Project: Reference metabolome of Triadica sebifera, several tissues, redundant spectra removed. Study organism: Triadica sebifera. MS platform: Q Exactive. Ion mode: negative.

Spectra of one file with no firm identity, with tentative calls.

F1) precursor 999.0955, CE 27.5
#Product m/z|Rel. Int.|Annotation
316.994|34|
314.978|14|
300.999|100|
299.991|13|
298.984|22|
291.015|11|C13H7O8-
289.000|14|
286.984|11|
275.020|21|C13H7O7-
273.004|25|
270.989|13|
247.025|24|C12H7O6-
245.009|20|
217.014|14|
-> Likely formula C42H32O29 ([M-H]-, ion C42H31O29-). Likely class: Tannins.

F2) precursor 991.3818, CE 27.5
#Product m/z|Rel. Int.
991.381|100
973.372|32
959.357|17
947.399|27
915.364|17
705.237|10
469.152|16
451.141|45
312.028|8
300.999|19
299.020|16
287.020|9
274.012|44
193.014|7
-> Mass differences fit H2O to 973.372, CH4O to 959.357. Formula: undetermined. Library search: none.

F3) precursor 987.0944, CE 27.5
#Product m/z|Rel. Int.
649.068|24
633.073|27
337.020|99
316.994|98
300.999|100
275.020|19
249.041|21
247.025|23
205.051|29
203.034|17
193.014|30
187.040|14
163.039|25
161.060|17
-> Formula: undetermined. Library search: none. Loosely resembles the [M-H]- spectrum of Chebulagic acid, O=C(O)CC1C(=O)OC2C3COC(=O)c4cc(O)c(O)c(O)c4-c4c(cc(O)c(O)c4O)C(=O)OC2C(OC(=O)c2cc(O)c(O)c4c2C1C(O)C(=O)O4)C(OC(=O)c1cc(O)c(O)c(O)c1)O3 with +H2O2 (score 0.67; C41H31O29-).

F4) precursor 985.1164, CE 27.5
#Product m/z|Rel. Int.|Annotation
953.091|5|C41H29O27- loss of CH4O
351.035|10|C15H11O10-
302.002|6|
300.999|100|
275.020|16|C13H7O7-
257.008|5|
245.009|5|
231.029|18|C12H7O5-
229.014|7|
205.050|16|C11H9O4-
203.034|17|C11H7O4-
191.034|7|C10H7O4-
175.039|7|C10H7O3-
125.023|7|
-> Tentatively methyl neochebulagate, COC(=O)C1OC(=O)c2cc(O)c(O)c(O)c2C1C(CC(=O)O)C(=O)OC1C2COC(=O)c3cc(O)c(O)c(O)c3-c3c(cc(O)c(O)c3O)C(=O)OC1C(O)C(OC(=O)c1cc(O)c(O)c(O)c1)O2 or a related isomer (C42H34O28, [M-H]-).

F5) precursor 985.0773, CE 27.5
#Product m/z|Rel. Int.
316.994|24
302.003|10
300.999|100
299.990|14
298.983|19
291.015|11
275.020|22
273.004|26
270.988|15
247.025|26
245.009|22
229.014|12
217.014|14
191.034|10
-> Formula: undetermined. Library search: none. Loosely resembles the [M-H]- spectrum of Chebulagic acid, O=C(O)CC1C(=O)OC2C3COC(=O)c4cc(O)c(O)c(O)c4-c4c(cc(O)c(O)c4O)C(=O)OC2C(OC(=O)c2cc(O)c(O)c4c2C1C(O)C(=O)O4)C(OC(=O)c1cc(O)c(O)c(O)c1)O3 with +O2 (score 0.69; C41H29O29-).

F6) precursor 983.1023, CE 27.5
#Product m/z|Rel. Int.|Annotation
316.994|11|
300.999|100|
299.991|12|
298.983|19|
275.020|9|C13H7O7-
273.004|14|
270.989|11|
247.024|9|C12H7O6-
245.009|12|
229.014|12|
226.998|7|
217.014|10|
201.019|8|
189.019|8|
-> Likely formula C42H32O28 ([M-H]-, ion C42H31O28-). Likely class: Tannins.
Candidates for C42H32O28 [M-H]-, with the chance of each: COC(=O)C1OC(=O)c2cc(O)c(O)c(O)c2C1C(=CC(=O)O)C(=O)OC1C2COC(=O)c3cc(O)c(O)c(O)c3-c3c(cc(O)c(O)c3O)C(=O)OC1C(O)C(OC(=O)c1cc(O)c(O)c(O)c1)O2 (in silico), p=0.11; other, p=0.89

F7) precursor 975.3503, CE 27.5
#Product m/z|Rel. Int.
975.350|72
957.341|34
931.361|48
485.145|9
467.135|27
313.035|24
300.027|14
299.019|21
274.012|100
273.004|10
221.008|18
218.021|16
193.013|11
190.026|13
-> Mass differences fit H2O to 957.341, CO2 to 931.361. Formula: undetermined. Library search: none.

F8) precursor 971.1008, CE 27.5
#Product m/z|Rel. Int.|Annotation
633.076|7|
337.020|8|C14H9O10-
302.003|9|
300.999|100|
293.029|6|
275.020|21|C13H7O7-
257.009|6|
249.041|6|C12H9O6-
247.024|6|C12H7O6-
245.009|7|
231.029|6|C12H7O5-
229.014|7|
205.050|7|C11H9O4-
203.034|7|C11H7O4-
-> Tentatively O=C(O)CC1C(=O)OC2C3COC(=O)c4cc(O)c(O)c(O)c4-c4c(cc(O)c(O)c4O)C(=O)OC2C(OC(=O)c2cc(O)c(O)c(O)c2C1C(O)C(=O)O)C(OC(=O)c1cc(O)c(O)c(O)c1)O3 or a related isomer (C41H32O28, [M-H]-).

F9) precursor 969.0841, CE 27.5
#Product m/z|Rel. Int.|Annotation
316.993|10|
302.003|8|
300.999|100|
299.991|7|
291.016|7|C13H7O8-
275.020|11|C13H7O7-
273.003|6|
247.025|39|C12H7O6-
245.009|6|
229.014|6|
203.035|22|C11H7O4-
191.034|8|
175.039|17|C10H7O3-
147.044|5|
-> Likely formula C41H30O28 ([M-H]-, ion C41H29O28-). Likely class: Tannins.
Candidates for C41H30O28 [M-H]-, with the chance of each: O=C(O)C=C(C(=O)OC1C2COC(=O)c3cc(O)c(O)c(O)c3-c3c(cc(O)c(O)c3O)C(=O)OC1C(O)C(OC(=O)c1cc(O)c(O)c(O)c1)O2)C1c2c(cc(O)c(O)c2O)C(=O)OC1C(=O)O, p=0.08; O=C1CC2(O)OC(=O)C(OC1=O)C2c1c(C(=O)OC2C(OC(=O)c3cc(O)c(O)c(O)c3)OC3COC(=O)c4cc(O)c(O)c(O)c4-c4c(cc(O)c(O)c4O)C(=O)OC2C3O)cc(O)c(O)c1O, p=0.04; other, p=0.88

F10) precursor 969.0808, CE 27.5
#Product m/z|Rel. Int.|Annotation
316.994|18|
303.004|7|
302.002|18|
300.999|100|
291.015|8|C13H7O8-
275.020|20|C13H7O7-
273.004|8|
265.036|8|C12H9O7-
247.025|24|C12H7O6-
245.009|8|
229.014|8|
203.035|21|C11H7O4-
177.055|8|C10H9O3-
175.039|12|C10H7O3-
-> Likely formula C41H30O28 ([M-H]-, ion C41H29O28-).
Candidates for C41H30O28 [M-H]-, with the chance of each: O=C(O)C=C(C(=O)OC1C2COC(=O)c3cc(O)c(O)c(O)c3-c3c(cc(O)c(O)c3O)C(=O)OC1C(O)C(OC(=O)c1cc(O)c(O)c(O)c1)O2)C1c2c(cc(O)c(O)c2O)C(=O)OC1C(=O)O, p=0.08; O=C1CC2(O)OC(=O)C(OC1=O)C2c1c(C(=O)OC2C(OC(=O)c3cc(O)c(O)c(O)c3)OC3COC(=O)c4cc(O)c(O)c(O)c4-c4c(cc(O)c(O)c4O)C(=O)OC2C3O)cc(O)c(O)c1O, p=0.04; other, p=0.88

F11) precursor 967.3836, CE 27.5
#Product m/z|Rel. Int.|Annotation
806.335|18|
805.330|100|
787.322|11|
774.308|15|
773.304|97|
755.291|12|
682.263|10|C34H40N3O12-
279.114|24|C17H15N2O2-
265.098|9|C16H13N2O2-
134.060|29|C6H6N4-•
122.060|19|C5H6N4-•
101.023|9|
89.023|14|
71.013|18|
-> Likely formula C47H60N4O18 ([M-H]-, ion C47H59N4O18-).

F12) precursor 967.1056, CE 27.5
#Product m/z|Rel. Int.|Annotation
967.107|8|C42H31O27- precursor
302.002|8|
300.999|100|
299.991|5|
275.020|7|C13H7O7-
273.004|6|
245.009|5|
237.003|5|
229.014|6|
201.018|4|
193.014|5|C9H5O5-
169.013|7|C7H5O5-
137.023|4|
125.023|5|
-> Likely formula C42H32O27 ([M-H]-, ion C42H31O27-).

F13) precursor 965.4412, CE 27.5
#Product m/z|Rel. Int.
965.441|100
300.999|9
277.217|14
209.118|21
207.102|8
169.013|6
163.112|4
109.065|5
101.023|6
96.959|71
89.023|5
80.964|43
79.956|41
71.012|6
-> Likely formula C45H74O20S ([M-H]-, ion C45H73O20S-).

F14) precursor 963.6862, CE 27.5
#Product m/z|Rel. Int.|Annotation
904.668|17|
903.665|100|C48H87N8O8- loss of C2H4O2
677.500|1|
451.329|8|
433.318|2|
347.004|3|
300.999|4|
298.983|1|
225.160|11|C12H21N2O2-
224.176|2|
169.013|4|
125.023|4|
83.049|15|
81.033|7|
-> [M+CH3COO]- of C48H88N8O8; best candidate, uncertain: O=C1CCCCC(=O)NCCCCCCNC(=O)CCCCC(=O)NCCCCCCNC(=O)CCCCC(=O)NCCCCCCNC(=O)CCCCC(=O)NCCCCCCN1.
Candidates for C48H88N8O8 [M+CH3COO]-, with the chance of each: O=C1CCCCC(=O)NCCCCCCNC(=O)CCCCC(=O)NCCCCCCNC(=O)CCCCC(=O)NCCCCCCNC(=O)CCCCC(=O)NCCCCCCN1, p=0.67; other, p=0.33

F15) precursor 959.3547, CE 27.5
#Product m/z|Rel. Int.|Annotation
959.354|100|C47H59O21- precursor
941.343|34|C47H57O20- loss of H2O
916.368|11|
915.365|45|C46H59O19- loss of CO2
469.150|19|C25H25O9-
451.139|50|C25H23O8-
300.998|10|
299.018|23|
287.020|13|
274.012|68|
221.009|9|
218.021|11|C11H6O5-•
169.014|9|C7H5O5-
125.023|10|
-> Best ion formula, uncertain: C47H59O21-.
